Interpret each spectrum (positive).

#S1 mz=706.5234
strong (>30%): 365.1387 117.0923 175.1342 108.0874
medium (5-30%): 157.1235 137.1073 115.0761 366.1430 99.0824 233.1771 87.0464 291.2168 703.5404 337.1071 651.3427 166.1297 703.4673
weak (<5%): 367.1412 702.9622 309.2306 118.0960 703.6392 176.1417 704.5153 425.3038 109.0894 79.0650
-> Tentative composition C41H73NO6P+. Another ion of the same compound would help confirm this. Elutes at 9.2 min.

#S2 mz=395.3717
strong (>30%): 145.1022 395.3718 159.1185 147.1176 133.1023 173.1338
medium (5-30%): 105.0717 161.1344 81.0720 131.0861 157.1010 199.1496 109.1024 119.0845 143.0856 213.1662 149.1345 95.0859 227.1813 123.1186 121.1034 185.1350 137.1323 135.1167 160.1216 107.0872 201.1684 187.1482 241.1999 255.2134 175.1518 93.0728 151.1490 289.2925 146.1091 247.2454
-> Tentative composition C29H47+. This scan alone may not settle the call. Estimated probability 0.84. Elutes at 9.2 min.
Assigned peaks: m/z 95.0859 C7H11+ | m/z 105.0717 C8H9+ | m/z 107.0872 C8H11+ | m/z 109.1024 C8H13+ | m/z 119.0845 C9H11+ | m/z 123.1186 C9H15+ | m/z 131.0861 C10H11+ | m/z 133.1023 C10H13+ | m/z 135.1167 C10H15+ | m/z 137.1323 C10H17+ | m/z 143.0856 C11H11+ | m/z 145.1022 C11H13+ | m/z 147.1176 C11H15+ | m/z 149.1345 C11H17+ | m/z 151.1490 C11H19+ | m/z 157.1010 C12H13+ | m/z 159.1185 C12H15+ | m/z 161.1344 C12H17+ | m/z 173.1338 C13H17+ | m/z 185.1350 C14H17+ | m/z 187.1482 C14H19+ | m/z 199.1496 C15H19+ (C14H28 lost) | m/z 213.1662 C16H21+ (C13H26 lost) | m/z 227.1813 C17H23+ (C12H24 lost) | m/z 247.2454 C18H31+ (C11H16 lost) | m/z 255.2134 C19H27+ (C10H20 lost) | m/z 289.2925 C21H37+ (C8H10 lost) | m/z 395.3718 C29H47+ (precursor)
Ranked candidates: Ikshusterol, CCC(CCC(C)C1CCC2C3C(O)C=C4CC(O)CCC4(C)C3CCC12C)C(C)C as [M+H-2H2O]+ 0.13 | Stigmast-4-ene-3,6-diol, CCC(CCC(C)C1CCC2C3CC(O)C4=CC(O)CCC4(C)C3CCC12C)C(C)C as [M+H-2H2O]+ 0.03 | CCC(CCC(C)C1CCC2C3C=CC4=CC=CCC4(C)C3CCC12C)C(C)C as [M+H]+ 0.03 | other 0.81

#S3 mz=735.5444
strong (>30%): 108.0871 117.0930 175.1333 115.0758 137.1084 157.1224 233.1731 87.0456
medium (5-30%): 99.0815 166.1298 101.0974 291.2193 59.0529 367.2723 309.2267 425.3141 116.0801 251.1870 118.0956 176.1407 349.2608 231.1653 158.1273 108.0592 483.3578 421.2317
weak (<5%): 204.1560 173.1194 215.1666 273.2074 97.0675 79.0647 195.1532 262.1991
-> Tentative composition C42H76N2O6P+. This scan alone may not settle the call. Estimated probability 0.81. Elutes at 9.4 min.
Assigned peaks: m/z 87.0456 C4H7O2+ | m/z 99.0815 C6H11O+ | m/z 101.0974 C6H13O+ | m/z 115.0758 C6H11O2+ | m/z 117.0930 C6H13O2+ | m/z 157.1224 C9H17O2+ | m/z 175.1333 C9H19O3+

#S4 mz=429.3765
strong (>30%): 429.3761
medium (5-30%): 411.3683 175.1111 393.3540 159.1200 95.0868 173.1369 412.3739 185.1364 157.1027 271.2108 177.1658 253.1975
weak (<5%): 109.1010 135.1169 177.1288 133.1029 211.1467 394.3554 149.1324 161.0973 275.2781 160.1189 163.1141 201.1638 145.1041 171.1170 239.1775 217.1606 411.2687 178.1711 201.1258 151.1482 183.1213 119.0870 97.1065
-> C29H49O2+; most likely C29H48O2 as [M+H]+. No structure assigned. Estimated probability 0.79. Elutes at 9.4 min.
Assigned peaks: m/z 95.0868 C7H11+ | m/z 109.1010 C8H13+ | m/z 119.0870 C9H11+ | m/z 133.1029 C10H13+ | m/z 135.1169 C10H15+ | m/z 149.1324 C11H17+ | m/z 151.1482 C11H19+ | m/z 157.1027 C12H13+ | m/z 161.0973 C11H13O+ | m/z 171.1170 C13H15+ | m/z 175.1111 C12H15O+ | m/z 177.1288 C12H17O+ | m/z 177.1658 C13H21+ | m/z 201.1258 C14H17O+ | m/z 201.1638 C15H21+ | m/z 211.1467 C16H19+ | m/z 217.1606 C15H21O+ | m/z 393.3540 C29H45+ (2 H2O lost) | m/z 429.3761 C29H49O2+ (precursor)
Ranked candidates for C29H48O2 [M+H]+: CCC(CCC(C)C1CCC2C3C(=O)C=C4CC(O)CCC4(C)C3CCC12C)C(C)C 0.09 | CCC(CCC(C)C1CCC2C3C(C=O)=C4CC(O)CCC4(C)C3CCC12C)C(C)C 0.05 | other 0.86

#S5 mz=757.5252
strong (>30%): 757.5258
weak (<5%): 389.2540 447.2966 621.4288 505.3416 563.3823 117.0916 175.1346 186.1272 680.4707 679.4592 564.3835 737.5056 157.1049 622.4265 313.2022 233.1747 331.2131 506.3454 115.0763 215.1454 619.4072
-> Tentative composition C42H75N2NaO6P+. Another ion of the same compound would help confirm this. Estimated probability 0.87. Elutes at 9.4 min.
Assigned peaks: m/z 115.0763 C6H11O2+ | m/z 117.0916 C6H13O2+ | m/z 215.1454 C15H19O+ | m/z 757.5258 C42H75N2NaO6P+ (precursor)

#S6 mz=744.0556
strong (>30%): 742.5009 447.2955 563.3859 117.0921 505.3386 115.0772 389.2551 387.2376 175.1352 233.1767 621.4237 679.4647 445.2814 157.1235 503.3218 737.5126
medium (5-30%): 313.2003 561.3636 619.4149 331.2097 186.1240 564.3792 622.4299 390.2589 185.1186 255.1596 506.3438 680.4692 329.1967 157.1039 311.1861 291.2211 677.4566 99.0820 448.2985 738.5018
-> Low-mass fragments fit 115.0772 C6H11O2+. Elutes at 9.5 min.

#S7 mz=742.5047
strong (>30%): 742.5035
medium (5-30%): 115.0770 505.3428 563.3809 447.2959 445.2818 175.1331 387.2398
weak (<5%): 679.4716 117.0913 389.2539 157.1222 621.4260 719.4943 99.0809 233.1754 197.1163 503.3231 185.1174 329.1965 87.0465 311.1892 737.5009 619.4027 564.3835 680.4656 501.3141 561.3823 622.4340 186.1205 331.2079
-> Ranked ion formulas (unconfirmed): C40H73NO9P+, score 0.24. Elutes at 9.5 min.

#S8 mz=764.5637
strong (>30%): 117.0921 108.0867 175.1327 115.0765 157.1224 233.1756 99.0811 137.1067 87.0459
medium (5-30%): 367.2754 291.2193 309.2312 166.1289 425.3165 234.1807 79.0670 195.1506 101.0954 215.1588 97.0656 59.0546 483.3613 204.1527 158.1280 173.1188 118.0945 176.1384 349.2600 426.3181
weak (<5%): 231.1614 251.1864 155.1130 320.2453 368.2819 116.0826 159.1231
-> Tentatively the lipid PC O-36:6 (C44H78NO7P, [M+H]+). This scan alone may not settle the call. Estimated probability 0.64. Elutes at 9.6 min.
Assigned peaks: m/z 87.0459 C4H7O2+ | m/z 97.0656 C6H9O+ | m/z 99.0811 C6H11O+ | m/z 101.0954 C6H13O+ | m/z 115.0765 C6H11O2+ | m/z 117.0921 C6H13O2+ | m/z 157.1224 C9H17O2+ | m/z 173.1188 C9H17O3+ | m/z 175.1327 C9H19O3+ | m/z 231.1614 C12H23O4+ | m/z 233.1756 C12H25O4+ | m/z 425.3165 C25H46O3P+ | m/z 483.3613 C28H52O4P+

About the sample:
Organism or sample type: Homo sapiens
MS platform: maXis
Preparation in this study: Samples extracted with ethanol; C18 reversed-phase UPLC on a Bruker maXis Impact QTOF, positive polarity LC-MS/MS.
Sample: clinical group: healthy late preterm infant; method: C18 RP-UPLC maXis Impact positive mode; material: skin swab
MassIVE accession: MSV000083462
